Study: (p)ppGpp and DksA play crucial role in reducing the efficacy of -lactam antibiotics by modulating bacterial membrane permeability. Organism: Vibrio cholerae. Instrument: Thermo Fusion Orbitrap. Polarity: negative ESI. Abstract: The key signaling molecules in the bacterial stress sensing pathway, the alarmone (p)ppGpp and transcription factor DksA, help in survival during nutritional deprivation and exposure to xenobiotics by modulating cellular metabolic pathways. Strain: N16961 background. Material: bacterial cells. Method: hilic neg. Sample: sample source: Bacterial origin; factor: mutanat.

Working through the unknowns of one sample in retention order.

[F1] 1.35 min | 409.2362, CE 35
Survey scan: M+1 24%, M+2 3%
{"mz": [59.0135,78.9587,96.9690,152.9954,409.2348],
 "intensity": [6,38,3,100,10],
 "annotation": ["C2H3O2-","O3P-","","C3H6O5P-","C19H38O7P- precursor"]}
Annotation: Probably LPA 16:0, C19H39O7P, as [M-H]-. (p = 0.84)

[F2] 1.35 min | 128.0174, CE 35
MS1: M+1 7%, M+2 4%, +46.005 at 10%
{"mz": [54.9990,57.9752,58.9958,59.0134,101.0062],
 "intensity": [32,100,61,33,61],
 "annotation": ["","CNS- loss of C4H6O","C2H3S- loss of C3H3NO","","C4H5OS- loss of HCN"]}
Annotation: Likely formula C5H7NOS ([M-H]-, ion C5H6NOS-). A better scan would help confirm this. (p = 0.82)

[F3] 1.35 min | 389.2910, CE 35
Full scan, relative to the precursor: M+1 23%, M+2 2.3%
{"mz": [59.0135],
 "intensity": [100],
 "annotation": ["C2H3O2-"]}
Annotation: Composition C21H41O6-; not identified further. A better scan would help confirm this. (p = 0.96)

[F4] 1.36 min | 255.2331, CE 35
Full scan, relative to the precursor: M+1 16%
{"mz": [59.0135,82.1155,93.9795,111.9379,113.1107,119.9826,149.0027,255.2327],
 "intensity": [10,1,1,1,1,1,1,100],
 "annotation": ["C2H3O2-","","","","","","","C16H31O2- precursor"]}
Annotation: Tentative composition C16H31O2-. Possibly formed in the source. (p = 0.86)

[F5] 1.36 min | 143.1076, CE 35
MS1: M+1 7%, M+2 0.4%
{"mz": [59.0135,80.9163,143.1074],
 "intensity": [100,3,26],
 "annotation": ["C2H3O2- loss of C6H12","","C8H15O2- precursor"]}
Annotation: Likely formula C8H16O2 ([M-H]-, ion C8H15O2-). (p = 0.85).
Chance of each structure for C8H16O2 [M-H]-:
- octanoate, CCCCCCCC(=O)O (0.27)
- Hexyl acetate, CCCCCCOC(C)=O (0.06)
- other (0.67)

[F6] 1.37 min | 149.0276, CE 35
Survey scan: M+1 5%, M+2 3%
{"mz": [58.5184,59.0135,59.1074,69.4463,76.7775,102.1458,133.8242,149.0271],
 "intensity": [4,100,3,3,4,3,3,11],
 "annotation": ["","C2H3O2- loss of C3H6OS","","","","","","C5H9O3S- precursor"]}
Annotation: Likely formula C5H10O3S ([M-H]-, ion C5H9O3S-). A better scan would help confirm this. (p = 0.80)

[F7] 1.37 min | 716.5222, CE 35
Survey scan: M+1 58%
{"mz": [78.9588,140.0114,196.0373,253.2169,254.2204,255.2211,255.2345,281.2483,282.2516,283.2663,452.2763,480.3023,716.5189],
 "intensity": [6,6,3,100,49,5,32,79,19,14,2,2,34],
 "annotation": ["O3P-","C2H7NO4P-","","C16H29O2-","","","","C18H33O2-","","","","","C39H75NO8P- precursor"]}
Annotation: Likely formula C39H76NO8P ([M-H]-, ion C39H75NO8P-). (p = 0.89)

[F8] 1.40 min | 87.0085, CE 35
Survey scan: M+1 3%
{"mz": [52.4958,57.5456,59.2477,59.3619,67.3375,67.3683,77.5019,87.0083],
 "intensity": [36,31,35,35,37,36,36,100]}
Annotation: Tentative composition C3H3O3-. Possibly formed in the source. Some main peaks are unassigned, so the spectrum may be mixed.

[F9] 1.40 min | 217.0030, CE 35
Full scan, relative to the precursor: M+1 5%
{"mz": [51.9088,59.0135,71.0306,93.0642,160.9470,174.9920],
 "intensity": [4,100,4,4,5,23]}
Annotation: Ranked ion formulas (unconfirmed): C4H11O6P2- (score 0.22, explains 64%). Losses from the precursor: C2H2O to 174.9920.

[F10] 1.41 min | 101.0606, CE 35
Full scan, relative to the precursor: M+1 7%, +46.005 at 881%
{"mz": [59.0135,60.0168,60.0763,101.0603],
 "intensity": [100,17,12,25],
 "annotation": ["C2H3O2- loss of C3H6","","","C5H9O2- precursor"]}
Annotation: Tentative composition C5H9O2-. (p = 0.76)

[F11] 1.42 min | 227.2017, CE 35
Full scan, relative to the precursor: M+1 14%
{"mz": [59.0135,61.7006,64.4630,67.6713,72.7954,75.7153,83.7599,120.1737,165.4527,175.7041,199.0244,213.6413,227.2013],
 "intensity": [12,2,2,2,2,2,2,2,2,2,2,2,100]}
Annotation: Composition C14H27O2-; not identified further. A better scan would help confirm this.

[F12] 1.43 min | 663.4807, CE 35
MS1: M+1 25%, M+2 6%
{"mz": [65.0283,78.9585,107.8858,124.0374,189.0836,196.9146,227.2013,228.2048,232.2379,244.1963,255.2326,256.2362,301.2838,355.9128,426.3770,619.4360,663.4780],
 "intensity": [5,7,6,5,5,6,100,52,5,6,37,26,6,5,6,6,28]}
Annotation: [M-H]- of PE 30:0, C35H70NO8P. What was isolated is the M+1 isotope of that ion. (p = 0.92)

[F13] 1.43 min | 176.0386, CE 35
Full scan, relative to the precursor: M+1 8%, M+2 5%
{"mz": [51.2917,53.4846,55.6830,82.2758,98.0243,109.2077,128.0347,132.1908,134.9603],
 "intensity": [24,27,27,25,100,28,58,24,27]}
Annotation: [M-H]- of C6H11NO3S; a weak lead is N-formyl-l-methionine, CSCCC(NC=O)C(=O)O or something close to it. Some main peaks are unassigned, so the spectrum may be mixed.

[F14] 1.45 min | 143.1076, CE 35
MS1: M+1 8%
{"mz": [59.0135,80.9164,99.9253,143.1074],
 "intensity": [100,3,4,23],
 "annotation": ["C2H3O2- loss of C6H12","","","C8H15O2- precursor"]}
Annotation: Likely formula C8H16O2 ([M-H]-, ion C8H15O2-). (p = 0.79).
Chance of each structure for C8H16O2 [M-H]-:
- Hexyl acetate, CCCCCCOC(C)=O (0.09)
- octanoate, CCCCCCCC(=O)O (0.09)
- other (0.82)

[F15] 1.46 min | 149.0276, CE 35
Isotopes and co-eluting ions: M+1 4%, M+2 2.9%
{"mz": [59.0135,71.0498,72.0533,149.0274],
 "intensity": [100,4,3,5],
 "annotation": ["C2H3O2- loss of C3H6OS","","","C5H9O3S- precursor"]}
Annotation: Likely formula C5H10O3S ([M-H]-, ion C5H9O3S-). (p = 0.90)

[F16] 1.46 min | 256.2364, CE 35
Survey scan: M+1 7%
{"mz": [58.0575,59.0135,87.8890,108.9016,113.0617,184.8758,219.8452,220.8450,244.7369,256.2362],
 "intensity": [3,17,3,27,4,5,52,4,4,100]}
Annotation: Composition C16H31O2-; not identified further. What was isolated is the M+1 isotope of that ion.

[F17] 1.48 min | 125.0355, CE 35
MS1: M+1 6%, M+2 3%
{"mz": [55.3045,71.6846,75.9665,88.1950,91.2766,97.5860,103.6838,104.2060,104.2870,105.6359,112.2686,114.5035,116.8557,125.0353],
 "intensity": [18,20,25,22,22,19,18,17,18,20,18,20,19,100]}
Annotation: Tentative composition C5H5N2O2-. A better scan would help confirm this. Some main peaks are unassigned, so the spectrum may be mixed.

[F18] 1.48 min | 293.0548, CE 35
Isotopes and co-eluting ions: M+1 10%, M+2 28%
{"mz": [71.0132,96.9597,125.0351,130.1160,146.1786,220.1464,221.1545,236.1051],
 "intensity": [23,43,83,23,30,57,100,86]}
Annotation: Tentative composition C10H14ClN2O6-. A better scan would help confirm this. Some main peaks are unassigned, so the spectrum may be mixed.

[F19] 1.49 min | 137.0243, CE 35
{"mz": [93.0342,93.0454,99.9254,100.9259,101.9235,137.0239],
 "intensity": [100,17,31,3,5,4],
 "annotation": ["C6H5O- loss of CO2","","","","","C7H5O3- precursor"]}
Annotation: Likely formula C7H6O3 ([M-H]-, ion C7H5O3-). A better scan would help confirm this. (p = 0.91) The spectrum may be mixed.
Chance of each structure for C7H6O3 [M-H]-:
- Salicylic acid, O=C(O)c1ccccc1O (0.27)
- 4-Hydroxybenzoic acid, O=C(O)c1ccc(O)cc1 (0.11)
- 3-(furan-3-yl)prop-2-enoic acid, O=C(O)C=Cc1ccoc1 (0.06)
- other (0.56)
